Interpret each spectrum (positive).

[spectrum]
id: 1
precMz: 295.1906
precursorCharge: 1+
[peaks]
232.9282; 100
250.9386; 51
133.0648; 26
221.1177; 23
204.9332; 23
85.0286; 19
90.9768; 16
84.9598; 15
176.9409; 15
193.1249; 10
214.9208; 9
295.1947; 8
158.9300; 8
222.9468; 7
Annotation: Best ion formula, uncertain: C17H27O4+. This spectrum alone may not be enough to confirm it. Much of the strong signal is not assigned to this ion. Eluted at 4.8 min.

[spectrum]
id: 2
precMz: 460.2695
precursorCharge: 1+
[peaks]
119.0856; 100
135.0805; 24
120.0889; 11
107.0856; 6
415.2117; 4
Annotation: Best ion formula, uncertain: C26H38NO6+. This scan alone may not settle the call. Confidence 0.78. Eluted at 4.8 min.
Peaks:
415.2117 C24H31O6+ loss of C2H7N
135.0805 C9H11O+
119.0856 C9H11+
107.0856 C8H11+

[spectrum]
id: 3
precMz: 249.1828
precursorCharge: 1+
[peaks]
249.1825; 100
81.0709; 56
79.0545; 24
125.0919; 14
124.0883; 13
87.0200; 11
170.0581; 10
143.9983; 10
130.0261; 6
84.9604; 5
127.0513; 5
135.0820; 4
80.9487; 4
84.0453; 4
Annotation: C14H26NaO2+; most likely C14H26O2 as [M+Na]+. No structure assigned. Another ion of the same compound would help confirm this. Confidence 0.89. Eluted at 4.9 min.
Peaks:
249.1825 C14H26NaO2+ precursor
81.0709 C6H9+
79.0545 C6H7+

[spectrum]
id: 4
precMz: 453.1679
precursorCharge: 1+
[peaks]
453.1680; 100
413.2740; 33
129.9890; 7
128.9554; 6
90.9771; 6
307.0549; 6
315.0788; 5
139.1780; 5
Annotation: Best ion formula, uncertain: C24H30KO6+. This scan alone may not settle the call. Eluted at 4.9 min.

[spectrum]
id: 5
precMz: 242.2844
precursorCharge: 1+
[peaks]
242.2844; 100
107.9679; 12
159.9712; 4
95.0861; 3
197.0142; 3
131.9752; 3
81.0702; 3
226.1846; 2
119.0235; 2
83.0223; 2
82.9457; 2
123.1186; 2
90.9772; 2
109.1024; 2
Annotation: Best ion formula, uncertain: C16H36N+. Eluted at 4.9 min.

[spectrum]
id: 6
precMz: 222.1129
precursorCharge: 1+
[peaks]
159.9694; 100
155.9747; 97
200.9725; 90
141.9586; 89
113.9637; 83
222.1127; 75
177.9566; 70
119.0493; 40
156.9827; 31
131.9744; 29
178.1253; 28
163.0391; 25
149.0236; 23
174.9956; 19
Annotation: Best ion formula, uncertain: C12H16NO3+. This spectrum alone may not be enough to confirm it. Much of the strong signal is not assigned to this ion. Eluted at 4.9 min.

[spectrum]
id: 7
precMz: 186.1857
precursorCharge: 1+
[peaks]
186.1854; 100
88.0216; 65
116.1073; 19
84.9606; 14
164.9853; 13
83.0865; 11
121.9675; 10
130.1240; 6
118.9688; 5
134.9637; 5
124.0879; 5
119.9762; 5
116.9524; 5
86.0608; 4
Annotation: Best ion formula, uncertain: C11H24NO+. Eluted at 4.9 min.

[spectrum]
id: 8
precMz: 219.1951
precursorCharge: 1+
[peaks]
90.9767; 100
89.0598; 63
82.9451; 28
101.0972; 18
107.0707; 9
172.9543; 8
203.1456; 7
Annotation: Best ion formula, uncertain: C12H27O3+. Much of the strong signal is not assigned to this ion. Eluted at 5.0 min.

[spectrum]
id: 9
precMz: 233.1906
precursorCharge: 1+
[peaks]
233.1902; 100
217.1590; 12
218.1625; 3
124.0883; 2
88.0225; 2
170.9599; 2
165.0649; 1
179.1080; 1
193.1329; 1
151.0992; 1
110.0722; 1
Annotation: Best ion formula, uncertain: C16H25O+. Confidence 0.52. Eluted at 5.0 min.
Candidates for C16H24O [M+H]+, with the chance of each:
1-(3,5-ditert-butylphenyl)ethanone, CC(=O)c1cc(C(C)(C)C)cc(C(C)(C)C)c1 0.17
none of these 0.83
Peaks:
233.1902 C16H25O+ precursor
217.1590 C15H21O+ loss of CH4

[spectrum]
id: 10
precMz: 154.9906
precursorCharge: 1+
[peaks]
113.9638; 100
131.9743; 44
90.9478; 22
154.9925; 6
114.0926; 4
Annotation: Reads as inorganic or metal-containing ion. Confidence 0.80. Eluted at 5.0 min.

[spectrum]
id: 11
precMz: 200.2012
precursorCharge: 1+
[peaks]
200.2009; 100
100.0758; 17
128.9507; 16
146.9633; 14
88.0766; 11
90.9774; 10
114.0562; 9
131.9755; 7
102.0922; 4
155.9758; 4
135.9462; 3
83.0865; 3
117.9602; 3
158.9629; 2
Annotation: C12H26NO+; most likely C12H25NO as [M+H]+. No structure assigned. Eluted at 5.1 min.

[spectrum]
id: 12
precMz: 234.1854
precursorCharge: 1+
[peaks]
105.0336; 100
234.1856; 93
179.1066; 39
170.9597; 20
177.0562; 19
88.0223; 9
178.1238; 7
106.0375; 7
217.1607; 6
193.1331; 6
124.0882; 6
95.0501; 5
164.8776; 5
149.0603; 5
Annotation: Best ion formula, uncertain: C15H24NO+. Confidence 0.84. Eluted at 5.1 min.
Peaks:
234.1856 C15H24NO+ precursor
178.1238 C11H16NO+ loss of C4H8
105.0336 C7H5O+
95.0501 C6H7O+

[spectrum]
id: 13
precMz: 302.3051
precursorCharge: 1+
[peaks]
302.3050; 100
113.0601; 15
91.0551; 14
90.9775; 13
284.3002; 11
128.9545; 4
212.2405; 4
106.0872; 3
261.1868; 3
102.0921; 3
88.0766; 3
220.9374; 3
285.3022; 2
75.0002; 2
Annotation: Ion formula C18H40NO2+; adduct and structure open. This scan alone may not settle the call. Eluted at 5.1 min.

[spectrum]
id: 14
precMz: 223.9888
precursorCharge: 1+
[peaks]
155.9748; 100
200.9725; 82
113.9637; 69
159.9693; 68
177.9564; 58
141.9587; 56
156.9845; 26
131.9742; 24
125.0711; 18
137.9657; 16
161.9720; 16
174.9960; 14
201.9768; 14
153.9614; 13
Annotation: Reads as inorganic or metal-containing ion. Confidence 0.80. Eluted at 5.1 min.

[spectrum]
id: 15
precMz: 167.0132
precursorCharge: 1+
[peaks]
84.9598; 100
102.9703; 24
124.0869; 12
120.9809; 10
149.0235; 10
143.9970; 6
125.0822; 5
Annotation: Reads as inorganic or metal-containing ion. Confidence 0.80. Eluted at 5.1 min.

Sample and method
Organism or sample type: Zea mays
MS platform: Q-Exactive
Preparation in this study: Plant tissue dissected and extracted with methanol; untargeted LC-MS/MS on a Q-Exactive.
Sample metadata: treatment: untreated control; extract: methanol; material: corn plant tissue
Project: Corn-Bacillus Interaction V
Accession: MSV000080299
